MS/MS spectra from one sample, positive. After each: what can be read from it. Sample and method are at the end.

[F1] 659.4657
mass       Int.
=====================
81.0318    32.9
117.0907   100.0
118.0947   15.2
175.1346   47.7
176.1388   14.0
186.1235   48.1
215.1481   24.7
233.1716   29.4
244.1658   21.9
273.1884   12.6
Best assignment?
No formula scored well. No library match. Retention 7.8 min.

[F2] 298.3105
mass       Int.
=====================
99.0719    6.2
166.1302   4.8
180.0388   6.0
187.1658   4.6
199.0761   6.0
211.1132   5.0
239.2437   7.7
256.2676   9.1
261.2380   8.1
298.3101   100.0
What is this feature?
Best ion formula, uncertain: C19H40NO+. Retention 7.9 min.

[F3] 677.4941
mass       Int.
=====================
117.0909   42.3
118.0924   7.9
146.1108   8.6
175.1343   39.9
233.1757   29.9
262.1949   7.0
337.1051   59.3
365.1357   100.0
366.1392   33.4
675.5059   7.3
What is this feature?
Best ion formula, uncertain: C40H69O8+. A better scan would help confirm this. Retention 7.9 min.

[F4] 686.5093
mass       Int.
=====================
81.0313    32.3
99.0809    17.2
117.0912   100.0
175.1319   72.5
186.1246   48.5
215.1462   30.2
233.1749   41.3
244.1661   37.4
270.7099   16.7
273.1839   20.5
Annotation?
Low-mass fragments fit 117.0912 C6H13O2+, 99.0809 C6H11O+. No formula scored well. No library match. Retention 8.0 min.

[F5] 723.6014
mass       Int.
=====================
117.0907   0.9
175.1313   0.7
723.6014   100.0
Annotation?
Likely formula C44H80N2O4 ([M+Na]+, ion C44H80N2NaO4+). This ion alone may not settle the call. Retention 8.1 min.

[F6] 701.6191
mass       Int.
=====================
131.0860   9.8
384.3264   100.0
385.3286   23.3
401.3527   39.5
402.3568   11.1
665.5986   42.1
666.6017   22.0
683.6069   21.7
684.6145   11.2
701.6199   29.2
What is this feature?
Precursor loses H2O to 683.6069, 2 H2O to 665.5986. Best ion formula, uncertain: C44H81N2O4+. Likely class: Fatty Acyls. Retention 8.1 min.
Ranked candidates for C44H80N2O4 [M+H]+: CCCCCCC(O)CCCCCCCCCCC(=O)NCc1cccc(CNC(=O)CCCCCCCCCCC(O)CCCCCC)c1: 28% | CCCCCCC(O)CCCCCCCCCCC(=O)NCc1ccc(CNC(=O)CCCCCCCCCCC(O)CCCCCC)cc1: 17% | CCCCCCCC(O)CCCCCCCCCC(=O)NCc1cccc(CNC(=O)CCCCCCCCCC(O)CCCCCCC)c1: 3% | not listed: 52%

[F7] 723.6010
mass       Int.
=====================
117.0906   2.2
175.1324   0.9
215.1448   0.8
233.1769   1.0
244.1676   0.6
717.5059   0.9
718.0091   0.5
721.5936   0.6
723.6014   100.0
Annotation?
Likely formula C44H80N2O4 ([M+Na]+, ion C44H80N2NaO4+). This ion alone may not settle the call. Retention 8.1 min.

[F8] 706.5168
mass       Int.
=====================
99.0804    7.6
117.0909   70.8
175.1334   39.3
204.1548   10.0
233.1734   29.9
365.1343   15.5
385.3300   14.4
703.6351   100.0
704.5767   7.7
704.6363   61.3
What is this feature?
Low-mass fragments fit 117.0909 C6H13O2+, 99.0804 C6H11O+. No formula scored well. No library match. Retention 8.2 min.

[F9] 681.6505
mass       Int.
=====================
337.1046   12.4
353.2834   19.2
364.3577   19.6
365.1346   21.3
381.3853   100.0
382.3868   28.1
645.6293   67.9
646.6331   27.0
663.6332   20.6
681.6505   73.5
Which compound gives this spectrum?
Precursor loses 2 H2O to 645.6293. Likely formula C42H84N2O4 ([M+H]+, ion C42H85N2O4+). Likely class: Fatty Acyls. A better scan would help confirm this. Retention 8.2 min.
Ranked candidates for C42H84N2O4 [M+H]+: CCCCCCC(O)CCCCCCCCCCC(=O)NCCCCCCNC(=O)CCCCCCCCCCC(O)CCCCCC: 13% | CCCCCCCCC(O)CCCCCCCCC(=O)NCCCCCCNC(=O)CCCCCCCCC(O)CCCCCCCC: 3% | not listed: 84%

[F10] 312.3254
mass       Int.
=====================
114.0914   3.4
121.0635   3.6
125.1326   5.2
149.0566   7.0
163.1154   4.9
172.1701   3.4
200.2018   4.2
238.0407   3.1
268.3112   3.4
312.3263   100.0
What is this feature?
Best ion formula, uncertain: C20H42NO+. A better scan would help confirm this. Retention 8.3 min.

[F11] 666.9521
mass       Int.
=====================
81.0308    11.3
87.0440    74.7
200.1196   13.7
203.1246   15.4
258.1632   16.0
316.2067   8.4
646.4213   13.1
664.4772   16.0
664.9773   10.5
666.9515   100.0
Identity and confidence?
Low-mass fragments fit 87.0440 C4H7O2+. No formula scored well. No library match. Retention 8.3 min.

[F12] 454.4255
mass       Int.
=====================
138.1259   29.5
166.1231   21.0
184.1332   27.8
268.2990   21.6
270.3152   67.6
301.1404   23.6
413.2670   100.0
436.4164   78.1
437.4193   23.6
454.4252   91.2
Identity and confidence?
Precursor loses H2O to 436.4164. Ion formula C28H56NO3+; adduct and structure open. Retention 8.3 min.
Ranked candidates for C28H55NO3 [M+H]+: 10-(octadecylamino)-10-oxodecanoic acid, CCCCCCCCCCCCCCCCCCNC(=O)CCCCCCCCC(=O)O: 12% | not listed: 88%

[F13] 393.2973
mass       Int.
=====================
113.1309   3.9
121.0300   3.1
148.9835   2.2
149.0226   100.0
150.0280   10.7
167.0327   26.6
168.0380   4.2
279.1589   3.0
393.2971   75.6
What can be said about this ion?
Best ion formula, uncertain: C24H41O4+. A better scan would help confirm this. Retention 8.3 min.

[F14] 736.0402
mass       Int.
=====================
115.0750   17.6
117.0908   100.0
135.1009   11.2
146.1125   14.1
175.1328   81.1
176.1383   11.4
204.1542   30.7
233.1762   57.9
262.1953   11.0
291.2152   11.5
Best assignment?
Low-mass fragments fit 135.1009 C6H15O3+. No formula scored well. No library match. Retention 8.4 min.

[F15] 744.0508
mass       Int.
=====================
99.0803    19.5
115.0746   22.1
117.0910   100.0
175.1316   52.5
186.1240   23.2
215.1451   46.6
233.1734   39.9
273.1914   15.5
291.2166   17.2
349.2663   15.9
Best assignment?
Low-mass fragments fit 117.0910 C6H13O2+. No formula scored well. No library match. Retention 8.4 min.

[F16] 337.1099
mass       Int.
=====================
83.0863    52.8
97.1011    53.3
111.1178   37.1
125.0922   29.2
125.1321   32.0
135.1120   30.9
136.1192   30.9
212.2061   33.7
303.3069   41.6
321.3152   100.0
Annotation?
Low-mass fragments fit 135.1120 C5H15N2O2+, 125.1321 C9H17+, 97.1011 C7H13+, 83.0863 C6H11+. No formula scored well. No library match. Retention 8.4 min.

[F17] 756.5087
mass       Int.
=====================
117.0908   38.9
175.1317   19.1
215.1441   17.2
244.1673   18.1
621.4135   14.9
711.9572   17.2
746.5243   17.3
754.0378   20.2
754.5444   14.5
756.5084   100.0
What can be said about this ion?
No formula scored well. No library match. Retention 8.4 min.

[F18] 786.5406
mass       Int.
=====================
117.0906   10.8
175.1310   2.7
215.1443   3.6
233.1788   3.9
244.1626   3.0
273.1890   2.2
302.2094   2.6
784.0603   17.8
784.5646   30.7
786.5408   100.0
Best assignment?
Best ion formula, uncertain: C46H77NO7P+. A better scan would help confirm this. Retention 8.5 min.

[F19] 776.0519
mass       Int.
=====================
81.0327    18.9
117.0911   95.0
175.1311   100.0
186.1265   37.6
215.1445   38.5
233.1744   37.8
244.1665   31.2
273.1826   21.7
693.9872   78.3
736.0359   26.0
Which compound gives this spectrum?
Low-mass fragments fit 117.0911 C6H13O2+. No formula scored well. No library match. Retention 8.5 min.

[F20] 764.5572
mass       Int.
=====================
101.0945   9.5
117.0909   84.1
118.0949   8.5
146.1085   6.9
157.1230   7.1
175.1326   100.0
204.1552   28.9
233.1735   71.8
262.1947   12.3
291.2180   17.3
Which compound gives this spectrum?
A weak lead: PC 36:4, C44H80NO8P, [M+H-H2O]+. A better scan would help confirm this. Retention 8.6 min.

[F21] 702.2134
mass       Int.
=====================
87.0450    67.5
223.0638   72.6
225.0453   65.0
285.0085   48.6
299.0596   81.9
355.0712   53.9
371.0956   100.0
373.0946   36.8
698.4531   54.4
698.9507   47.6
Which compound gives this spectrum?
Likely siloxane background ion. A better scan would help confirm this. Retention 8.6 min.

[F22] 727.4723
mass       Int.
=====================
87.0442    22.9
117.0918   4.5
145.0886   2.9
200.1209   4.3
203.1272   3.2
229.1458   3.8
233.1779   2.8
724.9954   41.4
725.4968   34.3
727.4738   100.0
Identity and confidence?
Low-mass fragments fit 117.0918 C6H13O2+, 87.0442 C4H7O2+. No formula scored well. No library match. Retention 8.6 min.

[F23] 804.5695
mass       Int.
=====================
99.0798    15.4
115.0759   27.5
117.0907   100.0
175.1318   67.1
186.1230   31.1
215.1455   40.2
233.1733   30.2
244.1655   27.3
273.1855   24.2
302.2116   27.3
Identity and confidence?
Low-mass fragments fit 115.0759 C6H11O2+. No formula scored well. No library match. Retention 8.7 min.

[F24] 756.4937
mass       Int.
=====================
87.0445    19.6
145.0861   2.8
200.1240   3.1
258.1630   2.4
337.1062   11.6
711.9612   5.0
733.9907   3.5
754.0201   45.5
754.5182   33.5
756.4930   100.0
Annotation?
Best ion formula, uncertain: C40H70NO12+. A better scan would help confirm this. Retention 8.7 min.

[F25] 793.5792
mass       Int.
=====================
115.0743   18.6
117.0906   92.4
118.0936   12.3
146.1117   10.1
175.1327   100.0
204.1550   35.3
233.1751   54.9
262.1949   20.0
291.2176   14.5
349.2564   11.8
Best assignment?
No formula scored well. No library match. Retention 8.7 min.

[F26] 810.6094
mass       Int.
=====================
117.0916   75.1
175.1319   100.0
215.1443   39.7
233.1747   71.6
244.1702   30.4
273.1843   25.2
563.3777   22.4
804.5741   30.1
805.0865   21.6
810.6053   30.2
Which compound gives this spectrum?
Low-mass fragments fit 117.0916 C6H13O2+. No formula scored well. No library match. Retention 8.7 min.

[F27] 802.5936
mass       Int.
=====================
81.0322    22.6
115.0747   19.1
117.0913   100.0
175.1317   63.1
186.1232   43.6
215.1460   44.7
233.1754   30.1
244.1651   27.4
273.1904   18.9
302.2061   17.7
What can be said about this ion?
Low-mass fragments fit 117.0913 C6H13O2+. No formula scored well. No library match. Retention 8.8 min.

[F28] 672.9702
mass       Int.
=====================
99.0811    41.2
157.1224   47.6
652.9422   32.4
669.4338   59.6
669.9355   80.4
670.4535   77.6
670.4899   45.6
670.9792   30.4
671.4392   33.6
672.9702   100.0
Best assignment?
Low-mass fragments fit 157.1224 C9H17O2+, 99.0811 C6H11O+. No formula scored well. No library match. Retention 8.8 min.

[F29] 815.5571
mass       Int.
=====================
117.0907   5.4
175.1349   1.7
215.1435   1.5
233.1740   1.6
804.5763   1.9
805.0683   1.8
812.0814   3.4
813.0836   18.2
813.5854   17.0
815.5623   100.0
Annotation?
Best ion formula, uncertain: C42H82NNaO10P+. The selected precursor is its M+1 isotope peak. Retention 8.8 min.

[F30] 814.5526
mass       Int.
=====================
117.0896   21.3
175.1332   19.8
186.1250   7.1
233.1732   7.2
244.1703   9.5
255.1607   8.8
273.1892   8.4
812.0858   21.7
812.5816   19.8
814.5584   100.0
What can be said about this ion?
Best ion formula, uncertain: C42H82NNaO10P+. A better scan would help confirm this. Retention 8.8 min.

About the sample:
Mass spectrometer: maXis
Run type: blank
Title: Danone fermentation study
Accession: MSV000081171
